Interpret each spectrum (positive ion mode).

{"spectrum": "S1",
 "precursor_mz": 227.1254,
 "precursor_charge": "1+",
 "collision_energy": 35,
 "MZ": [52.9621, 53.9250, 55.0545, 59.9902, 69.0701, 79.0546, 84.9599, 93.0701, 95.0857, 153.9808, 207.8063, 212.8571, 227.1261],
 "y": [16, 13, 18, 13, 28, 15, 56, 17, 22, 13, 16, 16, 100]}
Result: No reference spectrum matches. Formula: undetermined. By mass alone: 69.0701 C5H9+, 55.0545 C4H7+. Retention 539 s.

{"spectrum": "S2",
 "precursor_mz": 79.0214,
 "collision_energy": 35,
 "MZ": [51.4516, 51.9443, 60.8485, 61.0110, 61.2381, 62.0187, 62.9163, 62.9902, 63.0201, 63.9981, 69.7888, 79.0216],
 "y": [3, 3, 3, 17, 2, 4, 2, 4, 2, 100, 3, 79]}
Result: Likely Dimethyl sulfoxide, C[S+](C)[O-] (C2H6OS, [M+H]+). This scan alone may not settle the call. Confidence 0.84. Retention 537 s.
Assigned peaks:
  79.0216 precursor
  61.0110 C2H5S+ (H2O lost)
Structure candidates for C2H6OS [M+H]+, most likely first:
  84% Dimethyl sulfoxide, C[S+](C)[O-]
  16% something else

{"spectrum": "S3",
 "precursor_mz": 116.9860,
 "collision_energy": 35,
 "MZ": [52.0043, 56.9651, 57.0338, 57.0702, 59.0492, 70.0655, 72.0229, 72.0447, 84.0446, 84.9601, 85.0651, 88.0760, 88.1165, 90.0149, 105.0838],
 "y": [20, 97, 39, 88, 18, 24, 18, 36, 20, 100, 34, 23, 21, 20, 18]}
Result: Likely inorganic or metal-containing ion. This scan alone may not settle the call. Confidence 0.78. Retention 540 s.

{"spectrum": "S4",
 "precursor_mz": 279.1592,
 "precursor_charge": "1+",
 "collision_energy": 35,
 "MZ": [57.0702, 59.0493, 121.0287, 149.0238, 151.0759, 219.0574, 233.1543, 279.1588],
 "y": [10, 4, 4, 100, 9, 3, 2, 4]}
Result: [M+H]+ of C16H22O4; probably Dibutyl phthalate, CCCCOC(=O)c1ccccc1C(=O)OCCCC or a near isomer. Likely class: Benzene and substituted derivatives. Confidence 0.81. Retention 546 s.
Assigned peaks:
  279.1588 precursor
  151.0759 C9H11O2+
  149.0238 C8H5O3+
  57.0702 C4H9+
Structure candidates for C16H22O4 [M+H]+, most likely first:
  81% Dibutyl phthalate, CCCCOC(=O)c1ccccc1C(=O)OCCCC
  6% Diisobutyl phthalate, CC(C)COC(=O)c1ccccc1C(=O)OCC(C)C
  13% something else

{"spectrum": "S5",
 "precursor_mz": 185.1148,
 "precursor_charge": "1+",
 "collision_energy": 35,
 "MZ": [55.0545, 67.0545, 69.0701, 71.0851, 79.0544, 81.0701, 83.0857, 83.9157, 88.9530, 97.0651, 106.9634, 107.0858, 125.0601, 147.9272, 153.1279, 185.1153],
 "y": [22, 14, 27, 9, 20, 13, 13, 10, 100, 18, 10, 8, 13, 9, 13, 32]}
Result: Best ion formula, uncertain: C8H18NaO3+. Retention 545 s.

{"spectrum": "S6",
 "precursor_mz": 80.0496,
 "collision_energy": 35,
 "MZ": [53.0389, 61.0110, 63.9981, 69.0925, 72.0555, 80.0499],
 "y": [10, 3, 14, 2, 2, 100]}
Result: Best ion formula, uncertain: C5H6N+. Retention 541 s.

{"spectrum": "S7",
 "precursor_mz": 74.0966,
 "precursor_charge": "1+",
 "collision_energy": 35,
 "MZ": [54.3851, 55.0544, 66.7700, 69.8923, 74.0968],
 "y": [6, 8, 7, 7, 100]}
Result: Best ion formula, uncertain: C4H12N+. This scan alone may not settle the call. Retention 543 s.

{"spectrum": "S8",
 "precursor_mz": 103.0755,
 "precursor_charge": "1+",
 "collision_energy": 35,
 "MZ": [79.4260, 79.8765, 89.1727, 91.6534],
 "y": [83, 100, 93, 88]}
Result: Best ion formula, uncertain: C5H11O2+. This scan alone may not settle the call. Some main peaks are unassigned, so the spectrum may be mixed. Retention 547 s.

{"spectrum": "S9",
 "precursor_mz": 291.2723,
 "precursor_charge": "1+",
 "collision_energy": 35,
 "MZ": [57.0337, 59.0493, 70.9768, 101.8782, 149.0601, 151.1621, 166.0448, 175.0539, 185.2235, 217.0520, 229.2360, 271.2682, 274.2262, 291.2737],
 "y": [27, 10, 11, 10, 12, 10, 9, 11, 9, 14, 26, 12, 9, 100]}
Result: Best ion formula, uncertain: C16H36NO3+. What was isolated is the M+1 isotope of that ion. Retention 538 s.

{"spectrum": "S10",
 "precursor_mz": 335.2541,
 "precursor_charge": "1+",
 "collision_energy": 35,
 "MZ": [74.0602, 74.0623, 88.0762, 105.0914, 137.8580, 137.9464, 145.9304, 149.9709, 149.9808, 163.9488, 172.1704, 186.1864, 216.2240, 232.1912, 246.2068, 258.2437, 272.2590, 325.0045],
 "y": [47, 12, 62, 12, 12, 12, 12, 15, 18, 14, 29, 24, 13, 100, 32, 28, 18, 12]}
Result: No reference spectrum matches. Ranked ion formulas (unconfirmed): C16H35N2O5+ (60% of fragment height). By mass alone: 172.1704 C10H22NO+, 105.0914 C5H13O2+, 88.0762 C4H10NO+, 74.0602 C3H8NO+. Retention 545 s.

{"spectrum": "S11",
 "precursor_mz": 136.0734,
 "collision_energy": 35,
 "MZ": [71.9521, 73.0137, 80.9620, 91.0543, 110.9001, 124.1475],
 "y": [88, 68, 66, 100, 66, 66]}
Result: Composition C6H11NNaO+; not identified further. Another ion of the same compound would help confirm this. Retention 547 s.

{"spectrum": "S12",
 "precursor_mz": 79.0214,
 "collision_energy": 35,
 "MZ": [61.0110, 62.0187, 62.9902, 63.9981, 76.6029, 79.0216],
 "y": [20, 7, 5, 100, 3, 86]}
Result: C2H6OS, seen as [M+H]+; assigned to Dimethyl sulfoxide, C[S+](C)[O-]. Confidence 0.90. Retention 543 s.
Assigned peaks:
  79.0216 precursor
  62.9902 CH3OS+ (CH4 lost)
  61.0110 C2H5S+ (H2O lost)
Structure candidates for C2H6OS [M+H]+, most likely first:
  90% Dimethyl sulfoxide, C[S+](C)[O-]
  10% something else

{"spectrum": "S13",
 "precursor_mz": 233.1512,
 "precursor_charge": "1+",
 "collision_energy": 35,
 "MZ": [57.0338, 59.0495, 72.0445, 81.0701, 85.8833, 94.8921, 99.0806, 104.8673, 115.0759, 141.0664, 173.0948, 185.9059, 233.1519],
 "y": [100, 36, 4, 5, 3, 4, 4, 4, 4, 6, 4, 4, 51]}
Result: C13H22NaO2+; most likely C13H22O2 as [M+Na]+. No structure assigned. Another ion of the same compound would help confirm this. Confidence 0.86. The spectrum may be mixed. Retention 539 s.
Assigned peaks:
  233.1519 precursor
  173.0948 C10H14NaO+ (C3H8O lost)
  115.0759 C6H11O2+
  99.0806 C6H11O+
  81.0701 C6H9+
  59.0495 C3H7O+
  57.0338 C3H5O+

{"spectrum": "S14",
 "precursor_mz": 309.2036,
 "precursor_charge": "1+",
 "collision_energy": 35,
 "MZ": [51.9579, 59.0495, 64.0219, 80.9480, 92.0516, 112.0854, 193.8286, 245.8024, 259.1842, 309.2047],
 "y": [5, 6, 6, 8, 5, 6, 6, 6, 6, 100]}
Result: Best ion formula, uncertain: C16H30NaO4+. This scan alone may not settle the call. Retention 539 s.

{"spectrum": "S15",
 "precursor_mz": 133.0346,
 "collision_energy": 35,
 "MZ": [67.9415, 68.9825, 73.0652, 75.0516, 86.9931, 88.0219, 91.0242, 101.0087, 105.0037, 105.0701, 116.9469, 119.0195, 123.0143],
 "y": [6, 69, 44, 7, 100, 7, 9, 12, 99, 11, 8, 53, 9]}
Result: Reads as magnesium adduct ion (MgC3H9O4+). Confidence 0.97. The spectrum may be mixed. Retention 544 s.

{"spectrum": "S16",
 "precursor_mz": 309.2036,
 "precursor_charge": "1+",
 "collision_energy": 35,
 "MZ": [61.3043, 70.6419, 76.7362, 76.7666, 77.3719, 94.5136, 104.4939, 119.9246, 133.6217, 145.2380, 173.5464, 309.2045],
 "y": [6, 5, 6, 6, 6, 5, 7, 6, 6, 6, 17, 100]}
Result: Best ion formula, uncertain: C16H30NaO4+. This scan alone may not settle the call. Retention 544 s.

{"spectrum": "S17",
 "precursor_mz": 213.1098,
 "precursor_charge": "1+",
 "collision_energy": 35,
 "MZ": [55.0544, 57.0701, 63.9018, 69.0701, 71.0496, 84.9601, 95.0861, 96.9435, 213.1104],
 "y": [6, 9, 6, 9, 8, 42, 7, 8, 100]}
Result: Composition C9H18NaO4+; not identified further. Another ion of the same compound would help confirm this. Retention 549 s.

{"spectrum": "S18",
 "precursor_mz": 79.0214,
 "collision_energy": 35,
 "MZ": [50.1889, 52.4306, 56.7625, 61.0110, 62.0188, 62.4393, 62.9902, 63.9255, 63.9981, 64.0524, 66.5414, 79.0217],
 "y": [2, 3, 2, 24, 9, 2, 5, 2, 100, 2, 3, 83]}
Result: C2H6OS, seen as [M+H]+; assigned to Dimethyl sulfoxide, C[S+](C)[O-]. Confidence 0.91. Retention 548 s.
Assigned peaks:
  79.0217 precursor
  62.9902 CH3OS+ (CH4 lost)
  61.0110 C2H5S+ (H2O lost)
Structure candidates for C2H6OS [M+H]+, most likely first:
  91% Dimethyl sulfoxide, C[S+](C)[O-]
  9% something else

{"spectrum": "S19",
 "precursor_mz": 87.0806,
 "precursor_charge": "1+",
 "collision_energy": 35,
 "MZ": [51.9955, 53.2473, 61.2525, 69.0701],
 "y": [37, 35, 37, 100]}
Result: Composition C5H11O+; not identified further. This scan alone may not settle the call. Some main peaks are unassigned, so the spectrum may be mixed. Retention 549 s.

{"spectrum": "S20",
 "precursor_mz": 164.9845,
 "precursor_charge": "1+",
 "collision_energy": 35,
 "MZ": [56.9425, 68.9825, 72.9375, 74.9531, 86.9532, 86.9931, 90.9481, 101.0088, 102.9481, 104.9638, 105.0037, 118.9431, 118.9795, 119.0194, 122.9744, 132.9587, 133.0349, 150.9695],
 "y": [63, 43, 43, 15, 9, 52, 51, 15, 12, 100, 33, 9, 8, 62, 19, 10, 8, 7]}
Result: Likely inorganic or metal-containing ion. Confidence 0.80. Retention 546 s.

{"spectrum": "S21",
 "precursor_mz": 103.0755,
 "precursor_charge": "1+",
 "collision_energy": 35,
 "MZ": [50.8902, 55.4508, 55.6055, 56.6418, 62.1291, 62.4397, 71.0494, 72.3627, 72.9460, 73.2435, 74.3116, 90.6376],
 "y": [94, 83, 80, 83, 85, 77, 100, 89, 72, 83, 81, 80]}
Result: Composition C5H11O2+; not identified further. This scan alone may not settle the call. Some main peaks are unassigned, so the spectrum may be mixed. Retention 536 s.

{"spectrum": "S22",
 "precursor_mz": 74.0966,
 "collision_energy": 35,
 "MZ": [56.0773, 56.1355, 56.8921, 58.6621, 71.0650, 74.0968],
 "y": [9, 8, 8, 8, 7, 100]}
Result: Best ion formula, uncertain: C4H12N+. Retention 536 s.

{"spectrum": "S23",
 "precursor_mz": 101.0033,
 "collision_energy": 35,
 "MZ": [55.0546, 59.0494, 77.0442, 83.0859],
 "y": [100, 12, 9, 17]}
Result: Composition C2H6NaOS+; not identified further. Another ion of the same compound would help confirm this. Some main peaks are unassigned, so the spectrum may be mixed. The spectrum may be mixed. Retention 547 s.

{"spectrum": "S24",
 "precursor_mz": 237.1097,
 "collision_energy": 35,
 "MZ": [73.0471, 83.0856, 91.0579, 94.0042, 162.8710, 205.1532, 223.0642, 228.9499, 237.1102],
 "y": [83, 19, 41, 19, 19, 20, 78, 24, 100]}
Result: Likely siloxane background ion. Confidence 0.95. Retention 536 s.

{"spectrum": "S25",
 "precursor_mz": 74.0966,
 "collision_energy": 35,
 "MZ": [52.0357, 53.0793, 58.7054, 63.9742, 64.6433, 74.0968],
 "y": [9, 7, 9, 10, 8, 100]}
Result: Best ion formula, uncertain: C4H12N+. Retention 548 s.

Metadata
Sample origin: Vibrio cholerae
Instrument: Thermo Fusion Orbitrap
Study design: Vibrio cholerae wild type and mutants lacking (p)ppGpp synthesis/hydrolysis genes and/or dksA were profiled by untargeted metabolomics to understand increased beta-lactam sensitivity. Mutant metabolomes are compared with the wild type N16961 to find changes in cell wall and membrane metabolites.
Strain: N16961 background
Method: rp pos
Material: bacterial cells
This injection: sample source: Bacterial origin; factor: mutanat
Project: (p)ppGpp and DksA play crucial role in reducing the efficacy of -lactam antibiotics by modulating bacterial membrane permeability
